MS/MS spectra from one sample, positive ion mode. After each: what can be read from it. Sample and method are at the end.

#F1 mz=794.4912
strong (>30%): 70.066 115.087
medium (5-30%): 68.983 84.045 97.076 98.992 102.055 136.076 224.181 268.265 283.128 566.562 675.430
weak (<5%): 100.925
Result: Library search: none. Formula: undetermined. Low-mass fragments fit 136.076 C8H10NO+, 115.087 C5H11N2O+, 102.055 C4H8NO2+, 84.045 C4H6NO+, 70.066 C4H8N+. Possible markers: 136.076 (tyrosine immonium), 84.045 (glutamate or glutamine fragment), 70.066 (proline immonium). RT = 287 s

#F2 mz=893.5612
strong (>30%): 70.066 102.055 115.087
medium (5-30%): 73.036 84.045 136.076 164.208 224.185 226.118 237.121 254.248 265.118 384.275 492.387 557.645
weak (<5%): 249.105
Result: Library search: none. Formula: undetermined. Low-mass fragments fit 115.087 C5H11N2O+, 102.055 C4H8NO2+, 84.045 C4H6NO+, 70.066 C4H8N+. Possible markers: 84.045 (glutamate or glutamine fragment), 70.066 (proline immonium). RT = 290 s

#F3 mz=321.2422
strong (>30%): 123.081 [C8H11O+] 179.143 [C12H19O+] 321.242 [C20H33O3+ (precursor)]
medium (5-30%): 69.070 [C5H9+] 81.070 [C6H9+] 95.086 [C7H11+] 109.065 [C7H9O+] 219.184 265.180 [C16H25O3+ loss of C4H8] 303.232 [C20H31O2+ loss of H2O]
weak (<5%): 55.055 67.055 71.086 [C5H11+] 83.086 93.070 [C7H9+] 97.102 99.081 107.086 109.102 119.086 121.101 [C9H13+] 133.102 135.080 137.096 [C9H13O+] 139.112 149.096 161.133 261.222
Result: A weak lead: FA 20:4;O, C20H32O3, [M+H]+. RT = 360 s

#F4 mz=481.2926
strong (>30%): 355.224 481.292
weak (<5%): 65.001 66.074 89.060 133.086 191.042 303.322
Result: Likely formula C28H42O5 ([M+Na]+, ion C28H42NaO5+). RT = 368 s

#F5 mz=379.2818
strong (>30%): 379.282 [C21H40NaO4+ (precursor)]
medium (5-30%): 57.071 [C4H9+] 69.071 [C5H9+] 83.086 [C6H11+] 145.101 [C11H13+] 221.043
weak (<5%): 55.007 81.070 [C6H9+] 117.149 118.867 159.117 [C12H15+] 214.022 238.010
Result: Likely the lipid MG 18:1 (C21H40O4, [M+Na]+). This ion alone may not settle the call. RT = 369 s

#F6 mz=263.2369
strong (>30%): 67.055 [C5H7+] 81.070 [C6H9+] 95.086 [C7H11+] 109.102 [C8H13+] 133.101 [C10H13+] 245.226 [C18H29+ loss of H2O] 263.237 [C18H31O+ (precursor)]
medium (5-30%): 55.055 [C4H7+] 57.071 [C4H9+] 69.071 [C5H9+] 71.086 [C5H11+] 79.055 [C6H7+] 83.086 [C6H11+] 91.055 [C7H7+] 93.070 [C7H9+] 105.070 [C8H9+] 107.086 [C8H11+] 119.086 [C9H11+] 121.101 [C9H13+] 123.117 [C9H15+] 135.117 [C10H15+] 137.133 [C10H17+] 147.117 [C11H15+] 149.133 [C11H17+] 161.132 [C12H17+] 163.148 [C12H19+] 175.149 [C13H19+ loss of C5H12O] 189.164 [C14H21+ loss of C4H10O]
Result: The ion is C18H31O+. Class: Fatty Acyls. RT = 369 s

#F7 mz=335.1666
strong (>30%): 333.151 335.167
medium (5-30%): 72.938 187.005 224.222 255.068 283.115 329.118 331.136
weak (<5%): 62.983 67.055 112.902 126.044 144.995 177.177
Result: Probably not a sample metabolite as such: iron adduct ion, FeC18H31O2+. A better scan would help confirm this. RT = 371 s

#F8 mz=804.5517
strong (>30%): 86.097 [C5H12N+] 146.982 [C2H5NaO4P+] 621.485
medium (5-30%): 67.055 [C5H7+] 69.070 [C5H9+] 71.074 81.071 [C6H9+] 95.086 [C7H11+] 224.227 599.504 745.466
weak (<5%): 141.876 163.014 [C3H9NaO4P+] 181.044 211.197 322.250 348.152
Result: Likely formula C44H80NO8P ([M+Na]+, ion C44H80NNaO8P+). Class: Glycerophospholipids. RT = 377 s

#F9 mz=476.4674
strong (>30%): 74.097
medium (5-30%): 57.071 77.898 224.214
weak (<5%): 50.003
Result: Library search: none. Formula: undetermined. Low-mass fragments fit 74.097 C4H12N+, 57.071 C4H9+. RT = 401 s

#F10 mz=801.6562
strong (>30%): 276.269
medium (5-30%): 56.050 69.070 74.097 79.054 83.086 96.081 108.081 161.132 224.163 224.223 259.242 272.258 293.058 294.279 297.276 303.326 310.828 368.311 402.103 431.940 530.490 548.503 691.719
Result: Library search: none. Formula: undetermined. Low-mass fragments fit 108.081 C7H10N+, 96.081 C6H10N+, 83.086 C6H11+, 79.054 C6H7+, 69.070 C5H9+, 56.050 C3H6N+. RT = 403 s

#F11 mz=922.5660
strong (>30%): 67.055 [C5H7+] 81.070 [C6H9+] 95.086 [C7H11+] 575.504
medium (5-30%): 69.071 [C5H9+] 71.086 [C5H11+] 79.055 [C6H7+] 83.086 [C6H11+] 85.102 [C6H13+] 91.055 [C7H7+] 93.070 [C7H9+] 97.102 [C7H13+] 109.102 [C8H13+] 120.045 [C7H6NO+] 123.117 [C9H15+] 166.049 [C8H8NO3+] 168.065 [C8H10NO3+] 196.060 214.071 [C9H12NO5+] 225.228 225.249 232.082 [C9H14NO6+]
weak (<5%): 106.065 [C7H8N+] 137.133 [C10H17+] 149.132 211.041 475.758 744.181
Result: Best ion formula, uncertain: C44H86NNaO15P+. This ion alone may not settle the call. RT = 492 s

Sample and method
Listed for the study as a whole: Botrytis cinerea, Bacillus subtilis
Mass spectrometer: Q Exactive HF
Method: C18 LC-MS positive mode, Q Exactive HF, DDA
Project: Botrytis-Bacillus - Interaction
